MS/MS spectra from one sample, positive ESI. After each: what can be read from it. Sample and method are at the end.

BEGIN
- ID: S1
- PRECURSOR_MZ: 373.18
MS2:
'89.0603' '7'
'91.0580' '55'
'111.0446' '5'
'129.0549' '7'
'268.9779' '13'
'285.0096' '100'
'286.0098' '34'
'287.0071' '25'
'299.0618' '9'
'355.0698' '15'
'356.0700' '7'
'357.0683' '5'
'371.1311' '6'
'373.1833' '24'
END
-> Low-mass fragments fit 129.0549 C6H9O3+, 89.0603 C4H9O2+. Elutes at 6.5 min.

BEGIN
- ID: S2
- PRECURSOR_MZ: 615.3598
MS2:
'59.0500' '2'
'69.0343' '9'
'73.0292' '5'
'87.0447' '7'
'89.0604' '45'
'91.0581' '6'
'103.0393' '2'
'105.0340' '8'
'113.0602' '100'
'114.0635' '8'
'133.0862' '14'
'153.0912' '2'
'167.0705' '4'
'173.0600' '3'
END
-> Low-mass fragments fit 113.0602 C6H9O2+, 89.0604 C4H9O2+, 87.0447 C4H7O2+, 69.0343 C4H5O+. Elutes at 6.4 min.

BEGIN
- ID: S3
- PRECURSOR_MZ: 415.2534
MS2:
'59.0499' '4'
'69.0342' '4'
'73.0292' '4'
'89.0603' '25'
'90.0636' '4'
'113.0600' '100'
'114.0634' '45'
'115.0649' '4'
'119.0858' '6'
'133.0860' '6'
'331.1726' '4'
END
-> Low-mass fragments fit 119.0858 C9H11+, 113.0600 C6H9O2+, 89.0603 C4H9O2+. Elutes at 6.4 min.

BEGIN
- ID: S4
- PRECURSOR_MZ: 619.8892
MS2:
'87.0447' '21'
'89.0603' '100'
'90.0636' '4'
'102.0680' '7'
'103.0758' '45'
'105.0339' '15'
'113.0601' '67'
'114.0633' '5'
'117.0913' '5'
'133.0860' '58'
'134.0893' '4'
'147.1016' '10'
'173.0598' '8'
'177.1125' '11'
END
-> Low-mass fragments fit 117.0913 C6H13O2+, 113.0601 C6H9O2+, 103.0758 C5H11O2+, 89.0603 C4H9O2+, 87.0447 C4H7O2+. Elutes at 6.4 min.

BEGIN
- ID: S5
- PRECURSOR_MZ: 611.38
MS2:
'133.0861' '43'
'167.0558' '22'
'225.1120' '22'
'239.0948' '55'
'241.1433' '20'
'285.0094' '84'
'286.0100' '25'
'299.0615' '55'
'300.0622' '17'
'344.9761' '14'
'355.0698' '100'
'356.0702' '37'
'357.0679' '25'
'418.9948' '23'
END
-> Unassigned. Elutes at 6.5 min.

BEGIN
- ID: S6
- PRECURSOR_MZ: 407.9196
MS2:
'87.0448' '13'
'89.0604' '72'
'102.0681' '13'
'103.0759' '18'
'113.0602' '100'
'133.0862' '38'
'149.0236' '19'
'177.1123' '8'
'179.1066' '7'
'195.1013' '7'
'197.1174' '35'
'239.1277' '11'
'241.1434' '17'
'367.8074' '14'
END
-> Low-mass fragments fit 113.0602 C6H9O2+, 103.0759 C5H11O2+, 89.0604 C4H9O2+, 87.0448 C4H7O2+. Elutes at 6.4 min.

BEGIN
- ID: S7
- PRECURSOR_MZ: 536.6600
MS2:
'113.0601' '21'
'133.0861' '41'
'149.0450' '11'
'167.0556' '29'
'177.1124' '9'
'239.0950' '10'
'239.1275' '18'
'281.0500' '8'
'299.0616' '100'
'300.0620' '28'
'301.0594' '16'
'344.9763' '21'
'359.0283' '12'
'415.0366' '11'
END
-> Low-mass fragments fit 149.0450 C5H9O5+, 113.0601 C6H9O2+. Elutes at 6.5 min.

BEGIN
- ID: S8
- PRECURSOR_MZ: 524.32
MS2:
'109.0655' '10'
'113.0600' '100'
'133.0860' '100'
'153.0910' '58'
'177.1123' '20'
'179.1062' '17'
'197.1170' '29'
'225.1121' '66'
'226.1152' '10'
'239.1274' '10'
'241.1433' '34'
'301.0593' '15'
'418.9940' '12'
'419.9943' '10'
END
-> Low-mass fragments fit 113.0600 C6H9O2+, 109.0655 C7H9O+. Elutes at 6.5 min.

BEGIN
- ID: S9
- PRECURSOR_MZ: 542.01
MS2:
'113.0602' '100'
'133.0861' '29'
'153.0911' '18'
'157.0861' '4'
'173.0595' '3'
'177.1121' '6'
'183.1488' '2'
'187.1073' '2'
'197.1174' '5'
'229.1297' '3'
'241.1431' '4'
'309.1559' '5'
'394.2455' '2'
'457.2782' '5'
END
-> Low-mass fragments fit 113.0602 C6H9O2+. Elutes at 6.5 min.

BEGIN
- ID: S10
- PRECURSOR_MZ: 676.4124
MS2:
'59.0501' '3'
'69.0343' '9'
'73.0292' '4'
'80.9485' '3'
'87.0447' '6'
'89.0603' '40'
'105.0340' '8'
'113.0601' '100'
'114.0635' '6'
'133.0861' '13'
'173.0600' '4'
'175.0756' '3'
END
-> Low-mass fragments fit 113.0601 C6H9O2+, 89.0603 C4H9O2+, 87.0447 C4H7O2+, 69.0343 C4H5O+. Elutes at 6.5 min.

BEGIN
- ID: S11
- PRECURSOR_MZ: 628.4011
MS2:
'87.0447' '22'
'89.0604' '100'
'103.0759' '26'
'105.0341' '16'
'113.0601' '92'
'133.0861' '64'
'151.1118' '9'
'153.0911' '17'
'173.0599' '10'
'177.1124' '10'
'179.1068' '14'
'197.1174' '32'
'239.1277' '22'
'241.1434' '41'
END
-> Low-mass fragments fit 113.0601 C6H9O2+, 103.0759 C5H11O2+, 89.0604 C4H9O2+, 87.0447 C4H7O2+. Elutes at 6.5 min.

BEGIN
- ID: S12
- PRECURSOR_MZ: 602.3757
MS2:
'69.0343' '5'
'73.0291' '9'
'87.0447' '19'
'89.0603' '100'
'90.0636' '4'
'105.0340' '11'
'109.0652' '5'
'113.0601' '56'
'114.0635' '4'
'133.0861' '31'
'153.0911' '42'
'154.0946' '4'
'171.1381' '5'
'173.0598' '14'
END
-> Low-mass fragments fit 113.0601 C6H9O2+, 89.0603 C4H9O2+, 87.0447 C4H7O2+, 73.0291 C3H5O2+. Elutes at 6.4 min.

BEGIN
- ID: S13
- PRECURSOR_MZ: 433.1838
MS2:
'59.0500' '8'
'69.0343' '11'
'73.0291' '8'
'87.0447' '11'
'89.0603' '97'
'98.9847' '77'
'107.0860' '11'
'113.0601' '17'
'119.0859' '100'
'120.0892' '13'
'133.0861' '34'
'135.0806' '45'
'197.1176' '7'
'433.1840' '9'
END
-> Low-mass fragments fit 135.0806 C9H11O+, 119.0859 C9H11+, 113.0601 C6H9O2+, 107.0860 C8H11+, 89.0603 C4H9O2+, 87.0447 C4H7O2+, 73.0291 C3H5O2+, 69.0343 C4H5O+, 59.0500 C3H7O+. Elutes at 6.5 min.

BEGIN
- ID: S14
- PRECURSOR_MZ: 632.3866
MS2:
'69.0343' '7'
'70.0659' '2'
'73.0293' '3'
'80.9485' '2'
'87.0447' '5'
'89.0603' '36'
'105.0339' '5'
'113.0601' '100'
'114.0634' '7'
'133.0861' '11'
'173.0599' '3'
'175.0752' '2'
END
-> Low-mass fragments fit 113.0601 C6H9O2+, 89.0603 C4H9O2+, 87.0447 C4H7O2+, 69.0343 C4H5O+. Elutes at 6.4 min.

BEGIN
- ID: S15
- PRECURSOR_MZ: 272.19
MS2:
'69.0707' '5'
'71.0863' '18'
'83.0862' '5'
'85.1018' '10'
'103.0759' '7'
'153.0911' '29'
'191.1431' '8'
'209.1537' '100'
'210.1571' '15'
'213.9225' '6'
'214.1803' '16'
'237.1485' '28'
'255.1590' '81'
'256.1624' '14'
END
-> Low-mass fragments fit 85.1018 C6H13+, 83.0862 C6H11+, 71.0863 C5H11+, 69.0707 C5H9+. Elutes at 6.5 min.

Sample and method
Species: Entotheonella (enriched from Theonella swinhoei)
Acquired on: Q Exactive
Study: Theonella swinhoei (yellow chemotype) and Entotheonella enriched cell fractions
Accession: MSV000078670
